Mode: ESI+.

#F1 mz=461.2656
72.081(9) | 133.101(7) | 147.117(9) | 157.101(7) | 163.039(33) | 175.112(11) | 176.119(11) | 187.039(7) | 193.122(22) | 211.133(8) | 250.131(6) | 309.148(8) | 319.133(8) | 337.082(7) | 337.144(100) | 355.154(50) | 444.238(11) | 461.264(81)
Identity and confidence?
Ion formula probably C28H38NaO4+. This ion alone may not settle the call. It comes off at 5.5 min.

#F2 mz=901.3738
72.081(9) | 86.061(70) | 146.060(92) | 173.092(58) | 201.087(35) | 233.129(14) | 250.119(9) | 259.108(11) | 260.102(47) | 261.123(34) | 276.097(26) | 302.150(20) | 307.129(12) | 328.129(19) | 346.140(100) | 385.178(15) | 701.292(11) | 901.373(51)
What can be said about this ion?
By mass alone: 173.092 C7H13N2O3+, 86.061 C4H8NO+, 72.081 C4H10N+. No formula scored well. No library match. It comes off at 4.8 min.

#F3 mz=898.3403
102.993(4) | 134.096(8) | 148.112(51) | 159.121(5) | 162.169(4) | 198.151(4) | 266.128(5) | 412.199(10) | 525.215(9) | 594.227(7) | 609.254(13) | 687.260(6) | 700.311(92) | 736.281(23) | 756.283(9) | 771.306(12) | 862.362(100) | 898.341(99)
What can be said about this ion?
Losses from the precursor: HCl to 862.362. By mass alone: 148.112 C10H14N+, 134.096 C9H12N+. No formula scored well. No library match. It comes off at 5.3 min.

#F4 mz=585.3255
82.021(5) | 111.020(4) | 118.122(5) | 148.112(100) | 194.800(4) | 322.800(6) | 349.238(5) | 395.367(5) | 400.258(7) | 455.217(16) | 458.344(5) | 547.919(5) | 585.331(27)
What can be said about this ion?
By mass alone: 148.112 C10H14N+, 118.122 C6H16NO+. No formula scored well. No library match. It comes off at 4.5 min.

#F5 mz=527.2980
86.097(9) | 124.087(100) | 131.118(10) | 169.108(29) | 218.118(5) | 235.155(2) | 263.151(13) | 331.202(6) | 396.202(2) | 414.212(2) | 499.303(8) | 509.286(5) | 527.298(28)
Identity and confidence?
C27H39N6O5+; most likely C27H38N6O5 as [M+H]+. No structure assigned. It comes off at 3.8 min.
Fragment ions: 86.097 C5H12N+ | 124.087 C6H10N3+ | 131.118 C6H15N2O+ | 169.108 C7H13N4O+ | 218.118 C13H16NO2+ | 263.151 C13H19N4O2+ | 331.202 C19H27N2O3+ | 499.303 C26H39N6O4+ loss of CO | 509.286 C27H37N6O4+ loss of H2O | 527.298 C27H39N6O5+ (precursor)

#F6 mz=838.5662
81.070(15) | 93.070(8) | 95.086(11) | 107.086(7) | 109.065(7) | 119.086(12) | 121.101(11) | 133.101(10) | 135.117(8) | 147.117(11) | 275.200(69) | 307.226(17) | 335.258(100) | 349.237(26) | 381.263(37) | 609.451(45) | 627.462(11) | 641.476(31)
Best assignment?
By mass alone: 147.117 C11H15+, 135.117 C10H15+, 133.101 C10H13+, 121.101 C9H13+, 119.086 C9H11+, 109.065 C7H9O+, 107.086 C8H11+, 95.086 C7H11+, 93.070 C7H9+, 81.070 C6H9+. No formula scored well. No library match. It comes off at 8.3 min.

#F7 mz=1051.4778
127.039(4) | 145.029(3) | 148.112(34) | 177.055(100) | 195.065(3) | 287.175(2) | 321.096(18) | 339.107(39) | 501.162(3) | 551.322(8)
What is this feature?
Ion formula probably C50H76NaO22+. This ion alone may not settle the call. It comes off at 4.6 min.
Fragment ions: 177.055 C10H9O3+ | 339.107 C16H19O8+

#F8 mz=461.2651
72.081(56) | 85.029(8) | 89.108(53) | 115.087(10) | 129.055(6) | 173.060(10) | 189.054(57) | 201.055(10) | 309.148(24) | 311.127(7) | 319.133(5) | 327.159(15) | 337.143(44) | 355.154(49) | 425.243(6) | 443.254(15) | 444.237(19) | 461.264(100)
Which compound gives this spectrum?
Ion formula probably C25H37N2O6+. It comes off at 4.8 min.
Fragment ions: 72.081 C4H10N+ | 85.029 C4H5O2+ | 89.108 C4H13N2+ | 115.087 C5H11N2O+ | 129.055 C6H9O3+ | 173.060 C11H9O2+ | 189.054 C11H9O3+ | 201.055 C12H9O3+ | 327.159 C20H23O4+ | 425.243 C25H33N2O4+ loss of 2 H2O | 443.254 C25H35N2O5+ loss of H2O | 444.237 C25H34NO6+ loss of NH3 | 461.264 C25H37N2O6+ (precursor)

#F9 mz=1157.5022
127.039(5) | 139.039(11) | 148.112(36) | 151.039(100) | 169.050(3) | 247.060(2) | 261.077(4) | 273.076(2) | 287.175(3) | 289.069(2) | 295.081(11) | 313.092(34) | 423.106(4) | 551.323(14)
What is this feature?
Ion formula probably C53H82NaO26+. This ion alone may not settle the call. It comes off at 4.4 min.
Fragment ions: 127.039 C6H7O3+ | 139.039 C7H7O3+ | 151.039 C8H7O3+ | 295.081 C14H15O7+ | 313.092 C14H17O8+

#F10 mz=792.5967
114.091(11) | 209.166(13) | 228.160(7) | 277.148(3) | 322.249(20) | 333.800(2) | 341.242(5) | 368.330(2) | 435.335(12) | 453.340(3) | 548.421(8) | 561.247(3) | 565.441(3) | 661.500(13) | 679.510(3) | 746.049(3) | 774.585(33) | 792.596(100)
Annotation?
Losses from the precursor: H2O to 774.585. By mass alone: 114.091 C6H12NO+. No formula scored well. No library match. It comes off at 4.8 min.

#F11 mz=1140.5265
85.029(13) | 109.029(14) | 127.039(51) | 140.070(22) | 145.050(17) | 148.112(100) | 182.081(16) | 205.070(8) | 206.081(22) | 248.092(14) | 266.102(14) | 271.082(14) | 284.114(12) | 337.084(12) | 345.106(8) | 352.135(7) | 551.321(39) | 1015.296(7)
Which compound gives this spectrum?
By mass alone: 148.112 C10H14N+, 109.029 C6H5O2+, 85.029 C4H5O2+. No formula scored well. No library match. It comes off at 5.1 min.

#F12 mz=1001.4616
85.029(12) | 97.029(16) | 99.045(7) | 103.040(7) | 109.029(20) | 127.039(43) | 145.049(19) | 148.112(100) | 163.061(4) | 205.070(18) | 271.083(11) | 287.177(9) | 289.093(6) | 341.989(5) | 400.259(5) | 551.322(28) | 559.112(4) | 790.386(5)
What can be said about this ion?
By mass alone: 148.112 C10H14N+, 109.029 C6H5O2+, 103.040 C4H7O3+, 97.029 C5H5O2+, 85.029 C4H5O2+. No formula scored well. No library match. It comes off at 4.6 min.

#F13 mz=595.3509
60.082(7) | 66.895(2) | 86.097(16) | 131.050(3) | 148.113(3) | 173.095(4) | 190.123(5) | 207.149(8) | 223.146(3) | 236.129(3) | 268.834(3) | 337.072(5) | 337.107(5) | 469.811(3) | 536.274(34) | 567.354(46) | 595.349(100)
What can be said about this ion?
Ion formula probably C33H47N4O6+. It comes off at 5.2 min.
Fragment ions: 60.082 C3H10N+ | 86.097 C5H12N+ | 131.050 C9H7O+ | 148.113 C10H14N+ | 190.123 C12H16NO+ | 207.149 C12H19N2O+ | 236.129 C13H18NO3+ | 337.072 C19H13O6+ | 337.107 C20H17O5+ | 536.274 C30H38N3O6+ loss of C3H9N | 567.354 C32H47N4O5+ loss of CO | 595.349 C33H47N4O6+ (precursor)

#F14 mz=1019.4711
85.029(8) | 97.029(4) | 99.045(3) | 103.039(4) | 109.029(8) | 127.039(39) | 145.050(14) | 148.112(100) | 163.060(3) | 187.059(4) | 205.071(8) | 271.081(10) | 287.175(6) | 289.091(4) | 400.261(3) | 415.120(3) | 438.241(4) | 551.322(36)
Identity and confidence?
By mass alone: 148.112 C10H14N+, 109.029 C6H5O2+, 85.029 C4H5O2+. No formula scored well. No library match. It comes off at 4.4 min.

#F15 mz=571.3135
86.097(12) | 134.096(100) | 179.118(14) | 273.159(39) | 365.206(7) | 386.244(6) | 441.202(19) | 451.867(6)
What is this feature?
By mass alone: 134.096 C9H12N+, 86.097 C5H12N+. No formula scored well. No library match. It comes off at 5.0 min.

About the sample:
Organism: Encephalartos altensteinii
MS platform: Orbitrap Fusion
Material: leaf
Setting: botanical garden, adult live plants
Project: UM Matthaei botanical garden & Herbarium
